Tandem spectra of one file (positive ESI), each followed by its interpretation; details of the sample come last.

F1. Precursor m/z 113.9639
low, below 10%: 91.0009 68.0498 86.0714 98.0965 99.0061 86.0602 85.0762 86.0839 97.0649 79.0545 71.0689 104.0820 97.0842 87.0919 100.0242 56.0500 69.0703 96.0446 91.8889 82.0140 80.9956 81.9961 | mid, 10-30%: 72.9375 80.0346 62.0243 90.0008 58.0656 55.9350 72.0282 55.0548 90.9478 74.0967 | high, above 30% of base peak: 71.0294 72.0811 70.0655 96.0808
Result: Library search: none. No formula scored well. tR 4.3 min.

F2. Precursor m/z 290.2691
low, below 10%: 122.0814 [C4H12NO3+] 243.2509 88.0757 [C4H10NO+] 90.9766 74.0603 [C3H8NO+] 99.0439 [C5H7O2+] 169.0864 86.0600 [C4H8NO+] 99.0807 [C6H11O+] 56.0500 [C3H6N+] 278.7483 58.0655 [C3H8N+] 59.0390 52.0739 57.0704 [C4H9+] 59.0495 [C3H7O+] | high, above 30% of base peak: 290.2690 [precursor] 242.2480 [C15H32NO+]
Result: Likely formula C16H35NO3 ([M+H]+, ion C16H36NO3+). Class: Organonitrogen compounds. Confidence 0.87. tR 4.3 min.
Possible structures for C16H35NO3 [M+H]+ (probability): 49% N,N-bis(2-hydroxyethyl)dodecan-1-amine oxide, CCCCCCCCCCCC[N+]([O-])(CCO)CCO; 51% none of these

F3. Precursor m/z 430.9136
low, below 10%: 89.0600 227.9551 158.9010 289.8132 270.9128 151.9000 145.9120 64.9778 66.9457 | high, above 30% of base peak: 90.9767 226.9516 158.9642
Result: Likely salt cluster ion: C6H6O12Na7+. Confidence 0.84. tR 4.3 min.

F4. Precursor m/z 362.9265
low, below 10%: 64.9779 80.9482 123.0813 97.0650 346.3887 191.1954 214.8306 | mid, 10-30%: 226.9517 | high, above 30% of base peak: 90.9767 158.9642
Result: Likely salt cluster ion: C5H5O10Na6+. Confidence 0.94. tR 4.4 min.

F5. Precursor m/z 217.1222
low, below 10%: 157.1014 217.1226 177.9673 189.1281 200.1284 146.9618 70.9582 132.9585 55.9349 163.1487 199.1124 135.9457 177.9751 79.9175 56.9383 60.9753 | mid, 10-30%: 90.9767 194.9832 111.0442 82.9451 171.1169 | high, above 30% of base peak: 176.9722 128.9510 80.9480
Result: The ion is C14H17O2+. Another ion of the same compound would help confirm this. Much of the strong signal is not assigned to this ion. tR 4.4 min.

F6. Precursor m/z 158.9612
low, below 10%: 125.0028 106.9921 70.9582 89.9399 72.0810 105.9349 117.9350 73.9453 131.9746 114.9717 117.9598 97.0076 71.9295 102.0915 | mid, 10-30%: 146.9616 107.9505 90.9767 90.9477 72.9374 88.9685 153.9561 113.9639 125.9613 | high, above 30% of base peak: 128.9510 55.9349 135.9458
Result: Likely inorganic or metal-containing ion. Confidence 0.80. tR 4.5 min.

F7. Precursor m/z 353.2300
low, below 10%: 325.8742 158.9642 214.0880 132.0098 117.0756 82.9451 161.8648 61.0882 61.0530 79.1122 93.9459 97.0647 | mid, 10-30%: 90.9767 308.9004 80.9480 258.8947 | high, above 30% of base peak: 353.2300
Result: Ion formula probably C18H34NaO5+. This scan alone may not settle the call. tR 4.5 min.

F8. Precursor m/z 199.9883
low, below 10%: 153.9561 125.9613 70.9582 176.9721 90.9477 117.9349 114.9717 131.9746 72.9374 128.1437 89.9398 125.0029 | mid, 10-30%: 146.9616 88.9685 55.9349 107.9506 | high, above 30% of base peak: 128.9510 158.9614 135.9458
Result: Likely inorganic or metal-containing ion. Confidence 0.80. tR 4.5 min.

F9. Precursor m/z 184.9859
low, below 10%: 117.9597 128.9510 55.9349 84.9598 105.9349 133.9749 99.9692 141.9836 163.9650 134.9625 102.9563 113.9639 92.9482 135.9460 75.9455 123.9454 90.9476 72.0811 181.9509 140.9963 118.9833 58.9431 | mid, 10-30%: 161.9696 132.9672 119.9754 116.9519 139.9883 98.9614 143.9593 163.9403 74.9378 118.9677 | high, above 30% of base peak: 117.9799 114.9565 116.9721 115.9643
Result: Likely inorganic or metal-containing ion. Confidence 0.80. tR 4.5 min.

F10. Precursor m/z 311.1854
low, below 10%: 153.0547 [C8H9O3+] 293.1753 [C17H25O4+] 90.9768 311.1855 [precursor] 184.8900 181.0499 123.0419 111.0446 191.1074 | mid, 10-30%: 255.1227 [C13H19O5+] 238.1154 210.1208 57.0704 [C4H9+] | high, above 30% of base peak: 209.1176 [C12H17O3+] 237.1121 [C13H17O4+]
Result: Likely formula C17H26O5 ([M+H]+, ion C17H27O5+). Confidence 0.81. tR 4.5 min.

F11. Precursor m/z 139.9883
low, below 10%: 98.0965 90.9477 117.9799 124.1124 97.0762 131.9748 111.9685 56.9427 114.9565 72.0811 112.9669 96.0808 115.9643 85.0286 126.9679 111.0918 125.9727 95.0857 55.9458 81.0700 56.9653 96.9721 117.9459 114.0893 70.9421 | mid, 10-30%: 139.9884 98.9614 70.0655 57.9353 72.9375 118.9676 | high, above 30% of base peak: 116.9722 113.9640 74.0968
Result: Likely inorganic or metal-containing ion. Confidence 0.80. tR 4.5 min.

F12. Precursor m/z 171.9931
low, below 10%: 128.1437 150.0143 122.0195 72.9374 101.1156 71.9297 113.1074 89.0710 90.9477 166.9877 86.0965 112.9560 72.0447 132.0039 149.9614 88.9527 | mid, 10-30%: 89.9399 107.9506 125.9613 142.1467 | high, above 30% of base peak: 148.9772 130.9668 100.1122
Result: Likely inorganic or metal-containing ion. Confidence 0.80. tR 4.5 min.

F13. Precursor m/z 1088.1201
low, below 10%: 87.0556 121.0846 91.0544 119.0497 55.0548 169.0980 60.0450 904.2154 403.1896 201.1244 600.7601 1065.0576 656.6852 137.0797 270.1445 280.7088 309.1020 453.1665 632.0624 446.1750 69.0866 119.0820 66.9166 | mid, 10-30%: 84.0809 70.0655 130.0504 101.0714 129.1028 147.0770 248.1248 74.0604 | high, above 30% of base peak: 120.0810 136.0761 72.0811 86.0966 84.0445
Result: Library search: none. No formula scored well. tR 4.6 min.

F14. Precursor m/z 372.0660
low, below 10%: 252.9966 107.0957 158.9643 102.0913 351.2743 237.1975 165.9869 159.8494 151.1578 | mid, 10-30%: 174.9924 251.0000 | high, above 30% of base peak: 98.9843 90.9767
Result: Likely inorganic or metal-containing ion. This scan alone may not settle the call. Confidence 0.78. tR 4.6 min.

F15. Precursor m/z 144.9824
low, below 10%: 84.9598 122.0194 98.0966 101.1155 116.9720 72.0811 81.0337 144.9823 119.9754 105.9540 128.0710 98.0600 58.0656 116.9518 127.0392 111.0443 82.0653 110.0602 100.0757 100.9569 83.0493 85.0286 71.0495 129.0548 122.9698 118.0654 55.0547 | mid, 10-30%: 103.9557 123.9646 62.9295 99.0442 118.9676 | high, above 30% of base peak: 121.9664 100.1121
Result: Likely inorganic or metal-containing ion. This scan alone may not settle the call. Confidence 0.78. tR 4.6 min.

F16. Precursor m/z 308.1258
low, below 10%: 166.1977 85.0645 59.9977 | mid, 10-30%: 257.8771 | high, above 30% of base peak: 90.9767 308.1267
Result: The ion is C17H19NNaO3+. Another ion of the same compound would help confirm this. Much of the strong signal is not assigned to this ion. tR 4.6 min.

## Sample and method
Source: Homo sapiens
Mass spectrometer: Q Exactive
Study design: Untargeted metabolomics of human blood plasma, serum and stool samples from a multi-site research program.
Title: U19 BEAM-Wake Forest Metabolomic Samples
Tags: Serum, Plasma, Fecal
